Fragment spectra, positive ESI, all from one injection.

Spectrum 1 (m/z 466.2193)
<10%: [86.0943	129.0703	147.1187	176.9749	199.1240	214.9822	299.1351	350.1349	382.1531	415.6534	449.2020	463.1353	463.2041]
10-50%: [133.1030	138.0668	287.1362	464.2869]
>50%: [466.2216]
Small ions: 129.0703 C10H9+. Formula: undetermined. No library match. Retention 3.6 min.

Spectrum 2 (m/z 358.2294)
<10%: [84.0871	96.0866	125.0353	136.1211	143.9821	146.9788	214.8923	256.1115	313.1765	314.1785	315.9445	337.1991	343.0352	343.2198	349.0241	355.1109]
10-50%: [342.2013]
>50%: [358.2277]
Ion formula probably C24H28N3+. This scan alone may not settle the call. Retention 4.9 min.

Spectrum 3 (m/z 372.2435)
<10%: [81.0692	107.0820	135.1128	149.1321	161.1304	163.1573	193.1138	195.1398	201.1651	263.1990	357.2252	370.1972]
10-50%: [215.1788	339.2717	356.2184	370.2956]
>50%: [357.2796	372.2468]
Ion formula C25H30N3+; adduct and structure open. This scan alone may not settle the call. Some main peaks are unassigned, so the spectrum may be mixed. Retention 5.2 min.

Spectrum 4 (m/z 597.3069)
<10%: [117.0890	119.0853 [C9H11+]	138.0554	146.9834 [C4H4O4P+]	156.0109	283.0194 [C8H12O9P+]	344.8570	464.2257	509.1266	551.3467	581.3170]
10-50%: [155.0086	256.0876	338.2774	390.9977	594.4021	595.2808]
>50%: [337.2757 [C21H37O3+]]
A weak lead: LPI 18:2, C27H49O12P, [M+H]+. Retention 5.8 min.

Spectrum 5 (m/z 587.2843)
<10%: [80.9505	217.1030 [C17H13+]	226.1126	242.2798	250.9800	297.1287 [C22H17O+]	438.2390 [C25H32N3O4+ (C8H7NO2 lost)]	443.3983	568.2608]
10-50%: [180.0992	300.1413	301.1586 [C22H21O+]	302.1589 [C14H24NO6+]	303.1725	343.1674	464.2184 [C26H30N3O5+ (C7H9NO lost)]	587.2896 [C33H39N4O6+ precursor]]
>50%: [299.1378 [C17H19N2O3+]]
Ion formula probably C33H39N4O6+. This scan alone may not settle the call. Retention 6.1 min.

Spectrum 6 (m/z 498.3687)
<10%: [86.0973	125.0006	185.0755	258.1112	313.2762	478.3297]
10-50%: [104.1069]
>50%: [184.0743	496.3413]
Small ions: 104.1069 C5H14NO+, 86.0973 C5H12N+. Formula: undetermined. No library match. Retention 6.2 min.

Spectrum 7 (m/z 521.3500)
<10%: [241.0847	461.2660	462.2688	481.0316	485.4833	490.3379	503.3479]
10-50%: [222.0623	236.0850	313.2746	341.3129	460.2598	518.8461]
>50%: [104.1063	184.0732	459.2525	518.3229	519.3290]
Small ions: 104.1063 C5H14NO+. Formula: undetermined. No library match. Retention 6.2 min.

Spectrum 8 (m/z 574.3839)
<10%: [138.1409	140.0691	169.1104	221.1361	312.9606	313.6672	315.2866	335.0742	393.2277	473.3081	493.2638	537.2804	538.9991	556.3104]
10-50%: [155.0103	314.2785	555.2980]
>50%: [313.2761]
Ion C28H58NNaO7P+, likely [M+Na]+ of C28H58NO7P; structure open. This ion alone may not settle the call. Retention 6.4 min.

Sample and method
Organism or sample type: Homo sapiens
MS platform: impact
This injection: extract: ethanol-water (9:1); method: C18 reverse phase, ESI positive, Maxis Impact HD; time: day 24; material: feces; clinical group: healthy
Study: Malawi Legume Study
Keywords: Stool, metabolomics
